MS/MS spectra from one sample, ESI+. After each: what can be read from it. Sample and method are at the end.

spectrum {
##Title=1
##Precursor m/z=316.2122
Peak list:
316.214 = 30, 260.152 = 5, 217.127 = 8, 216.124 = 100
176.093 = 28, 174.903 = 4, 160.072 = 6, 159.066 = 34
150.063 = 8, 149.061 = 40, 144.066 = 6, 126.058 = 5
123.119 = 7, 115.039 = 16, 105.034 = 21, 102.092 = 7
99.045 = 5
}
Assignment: [M+H]+ of C16H29NO5; a weak lead is COC(=O)CCC(=O)OCCN1C(C)(C)CC(O)CC1(C)C or something close to it. RT = 1.8 min.
Chance of each structure for C16H29NO5 [M+H]+: COC(=O)CCC(=O)OCCN1C(C)(C)CC(O)CC1(C)C, p=0.41 | C=C(CC(=O)OC)OOCCN1C(C)(C)CC(O)CC1(C)C, p=0.07 | COC(=O)CCC(=O)OCCN1C(C)(C)CCC(O)C1(C)C, p=0.05 | none of these, p=0.47
Fragment ions: m/z 316.214 precursor | m/z 260.152 C12H22NO5+ loss of C4H8 | m/z 216.124 C10H18NO4+ loss of C6H12O | m/z 176.093 C7H14NO4+ loss of C9H16O | m/z 159.066 C7H11O4+ loss of C9H19NO | m/z 149.061 C9H9O2+ loss of C7H21NO3 | m/z 144.066 C6H10NO3+ loss of C10H20O2 | m/z 115.039 C5H7O3+ | m/z 105.034 C7H5O+ | m/z 102.092 C5H12NO+ | m/z 99.045 C5H7O2+

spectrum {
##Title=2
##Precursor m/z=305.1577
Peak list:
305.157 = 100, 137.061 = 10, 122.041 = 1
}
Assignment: [M+Na]+ of C12H26O7, probably Hexaethylene glycol, OCCOCCOCCOCCOCCOCCO. This ion alone may not settle the call. RT = 2.3 min.
Fragment ions: m/z 305.157 precursor | m/z 137.061 C8H9O2+ loss of C4H17NaO5

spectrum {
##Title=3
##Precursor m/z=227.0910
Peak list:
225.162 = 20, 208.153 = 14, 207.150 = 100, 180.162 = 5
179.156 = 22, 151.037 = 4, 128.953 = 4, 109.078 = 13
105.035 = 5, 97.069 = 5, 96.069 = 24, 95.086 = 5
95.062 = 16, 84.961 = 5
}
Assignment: Tentative composition C11H15O5+. A better scan would help confirm this. Some main peaks are unassigned, so the spectrum may be mixed. RT = 2.8 min

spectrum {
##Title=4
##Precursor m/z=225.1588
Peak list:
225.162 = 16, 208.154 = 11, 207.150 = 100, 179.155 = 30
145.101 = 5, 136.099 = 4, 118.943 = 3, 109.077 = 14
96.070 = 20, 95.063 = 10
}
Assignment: [M+H]+ of C12H20N2O2; best candidate, uncertain: 8-(1-methylimidazol-2-yl)octanoic acid, Cn1ccnc1CCCCCCCC(=O)O. RT = 2.8 min.
Chance of each structure for C12H20N2O2 [M+H]+: 8-(1-methylimidazol-2-yl)octanoic acid, Cn1ccnc1CCCCCCCC(=O)O, p=0.50 | none of these, p=0.50
Fragment ions: m/z 225.162 precursor | m/z 207.150 C12H19N2O+ loss of H2O | m/z 179.155 C11H19N2+ loss of CH2O2 | m/z 145.101 C11H13+ loss of CH8N2O2 | m/z 109.077 C6H9N2+ loss of C6H12O2

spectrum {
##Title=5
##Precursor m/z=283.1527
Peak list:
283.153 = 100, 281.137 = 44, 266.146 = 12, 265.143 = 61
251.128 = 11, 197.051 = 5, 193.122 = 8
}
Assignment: Tentative composition C13H24NaO5+. RT = 2.9 min.
Fragment ions: m/z 283.153 precursor | m/z 265.143 C13H22NaO4+ loss of H2O | m/z 251.128 C12H20NaO4+ loss of CH4O

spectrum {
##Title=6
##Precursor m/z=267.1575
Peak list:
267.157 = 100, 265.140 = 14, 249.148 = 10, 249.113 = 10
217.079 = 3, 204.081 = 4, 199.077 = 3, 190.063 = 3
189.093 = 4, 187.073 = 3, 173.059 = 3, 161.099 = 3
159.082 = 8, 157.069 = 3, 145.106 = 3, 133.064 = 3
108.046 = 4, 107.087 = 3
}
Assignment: Tentative composition C15H23O4+. A better scan would help confirm this. RT = 3.2 min

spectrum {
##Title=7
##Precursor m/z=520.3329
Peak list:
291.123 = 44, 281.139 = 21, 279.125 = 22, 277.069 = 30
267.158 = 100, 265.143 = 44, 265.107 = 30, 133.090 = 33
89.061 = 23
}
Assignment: Tentative composition C22H50NO12+. RT = 3.3 min.
Fragment ions: m/z 281.139 C15H21O5+ | m/z 279.125 C15H19O5+ | m/z 267.158 C15H23O4+ | m/z 265.143 C15H21O4+ | m/z 265.107 C14H17O5+ | m/z 89.061 C4H9O2+

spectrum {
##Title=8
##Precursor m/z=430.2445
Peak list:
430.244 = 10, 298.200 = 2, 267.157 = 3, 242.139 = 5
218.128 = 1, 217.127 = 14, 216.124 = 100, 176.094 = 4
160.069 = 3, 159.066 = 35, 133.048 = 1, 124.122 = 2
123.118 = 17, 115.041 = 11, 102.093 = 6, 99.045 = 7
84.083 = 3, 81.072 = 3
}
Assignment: [M+H]+ of C21H35NO8, probably COC(=O)CCC(=O)OCCN1C(C)(C)CC(OC(=O)CCC(=O)OC)CC1(C)C. RT = 3.5 min.
Chance of each structure for C21H35NO8 [M+H]+: COC(=O)CCC(=O)OCCN1C(C)(C)CC(OC(=O)CCC(=O)OC)CC1(C)C, p=0.78 | none of these, p=0.22
Fragment ions: m/z 430.244 precursor | m/z 242.139 C12H20NO4+ loss of C9H16O4 | m/z 216.124 C10H18NO4+ | m/z 176.094 C7H14NO4+ | m/z 159.066 C7H11O4+ | m/z 123.118 C9H15+ | m/z 115.041 C5H7O3+ | m/z 102.093 C5H12NO+ | m/z 99.045 C5H7O2+

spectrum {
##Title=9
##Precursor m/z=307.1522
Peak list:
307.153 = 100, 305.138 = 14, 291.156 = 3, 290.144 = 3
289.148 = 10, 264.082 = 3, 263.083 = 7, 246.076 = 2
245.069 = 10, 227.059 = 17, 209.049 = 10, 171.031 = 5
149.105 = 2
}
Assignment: Tentative composition C15H24NaO5+. A better scan would help confirm this. RT = 3.6 min

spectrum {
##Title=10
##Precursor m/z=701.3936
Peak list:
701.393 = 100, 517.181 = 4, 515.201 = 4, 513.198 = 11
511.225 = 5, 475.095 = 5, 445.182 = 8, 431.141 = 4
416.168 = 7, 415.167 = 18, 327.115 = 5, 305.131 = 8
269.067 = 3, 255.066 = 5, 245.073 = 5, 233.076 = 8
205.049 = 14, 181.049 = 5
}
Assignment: Tentative composition C30H62NaO16+. This ion alone may not settle the call. RT = 3.6 min

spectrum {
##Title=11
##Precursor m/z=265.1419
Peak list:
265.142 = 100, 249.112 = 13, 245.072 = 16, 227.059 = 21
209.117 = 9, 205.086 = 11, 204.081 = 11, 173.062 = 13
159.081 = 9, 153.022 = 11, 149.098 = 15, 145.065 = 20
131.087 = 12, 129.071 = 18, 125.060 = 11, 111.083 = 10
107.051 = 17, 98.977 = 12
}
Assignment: Tentative composition C15H21O4+. A better scan would help confirm this. RT = 3.6 min

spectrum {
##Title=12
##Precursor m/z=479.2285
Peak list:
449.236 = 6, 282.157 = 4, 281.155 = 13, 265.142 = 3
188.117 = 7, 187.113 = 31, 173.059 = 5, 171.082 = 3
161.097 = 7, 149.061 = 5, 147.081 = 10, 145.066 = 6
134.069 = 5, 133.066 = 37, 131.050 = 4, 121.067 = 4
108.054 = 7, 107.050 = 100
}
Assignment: [M+H]+ of C25H34O9; a weak lead is OCC1OC(OC(CCc2ccc(O)cc2)CC(O)CCc2ccc(O)cc2)C(O)C(O)C1O or something close to it. RT = 3.6 min.
Chance of each structure for C25H34O9 [M+H]+: OCC1OC(OC(CCc2ccc(O)cc2)CC(O)CCc2ccc(O)cc2)C(O)C(O)C1O, p=0.59 | OCC1OC(OC(CCCCc2ccc(O)c(O)c2)CCc2ccc(O)cc2)C(O)C(O)C1O, p=0.05 | none of these, p=0.36
Fragment ions: m/z 281.155 C19H21O2+ loss of C6H14O7 | m/z 187.113 C13H15O+ | m/z 173.059 C11H9O2+ | m/z 161.097 C11H13O+ | m/z 149.061 C9H9O2+ | m/z 147.081 C10H11O+ | m/z 145.066 C10H9O+ | m/z 133.066 C9H9O+ | m/z 107.050 C7H7O+

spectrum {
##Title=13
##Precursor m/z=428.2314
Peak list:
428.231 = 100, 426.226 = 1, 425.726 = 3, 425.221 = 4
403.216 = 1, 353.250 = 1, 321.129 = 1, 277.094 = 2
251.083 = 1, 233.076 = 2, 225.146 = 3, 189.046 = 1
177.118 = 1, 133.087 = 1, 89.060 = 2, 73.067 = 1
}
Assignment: Small ions: 89.060 C4H9O2+, 73.067 C4H9O+. Possible markers: 89.060 (polyethylene glycol unit). RT = 3.7 min

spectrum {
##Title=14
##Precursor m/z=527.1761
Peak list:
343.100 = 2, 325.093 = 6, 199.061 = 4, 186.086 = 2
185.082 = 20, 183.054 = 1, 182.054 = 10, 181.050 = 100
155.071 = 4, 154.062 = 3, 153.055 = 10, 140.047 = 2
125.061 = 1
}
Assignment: [M+H]+ of C24H30O13; a weak lead is COc1cc(C(=O)OCC2OC(Oc3cc(OC)c(OC)c(OC)c3)C(O)C(O)C2O)cc(OC)c1O or something close to it. Likely class: Tannins. RT = 3.7 min.
Chance of each structure for C24H30O13 [M+H]+: COc1cc(C(=O)OCC2OC(Oc3cc(OC)c(OC)c(OC)c3)C(O)C(O)C2O)cc(OC)c1O, p=0.12 | COc1cc(OC)c(OC2OC(COC(=O)c3cc(OC)c(O)c(OC)c3)C(O)C(O)C2O)c(OC)c1 (in silico), p=0.04 | none of these, p=0.84
Fragment ions: m/z 325.093 C15H17O8+ | m/z 199.061 C9H11O5+ | m/z 185.082 C9H13O4+ | m/z 181.050 C9H9O4+ | m/z 153.055 C8H9O3+

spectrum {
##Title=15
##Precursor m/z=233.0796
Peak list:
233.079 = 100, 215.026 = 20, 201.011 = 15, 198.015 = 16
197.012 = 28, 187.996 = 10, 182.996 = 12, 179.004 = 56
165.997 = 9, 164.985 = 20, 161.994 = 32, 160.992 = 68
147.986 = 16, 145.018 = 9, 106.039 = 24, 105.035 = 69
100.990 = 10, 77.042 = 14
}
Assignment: [M+Na]+ of C11H14O4, probably 2-(2-Hydroxyethoxy)ethyl benzoate, O=C(OCCOCCO)c1ccccc1. Some main peaks are unassigned, so the spectrum may be mixed. RT = 3.8 min

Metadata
Organism: Homo sapiens
Instrument: maXis
Preparation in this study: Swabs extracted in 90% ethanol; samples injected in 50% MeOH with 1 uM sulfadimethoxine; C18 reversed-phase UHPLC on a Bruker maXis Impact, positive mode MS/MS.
This injection: material: rectal swab; clinical group: pregnant; treatment: after probiotic supplement; method: C18 RP-UHPLC, positive, Bruker maXis Impact
Project: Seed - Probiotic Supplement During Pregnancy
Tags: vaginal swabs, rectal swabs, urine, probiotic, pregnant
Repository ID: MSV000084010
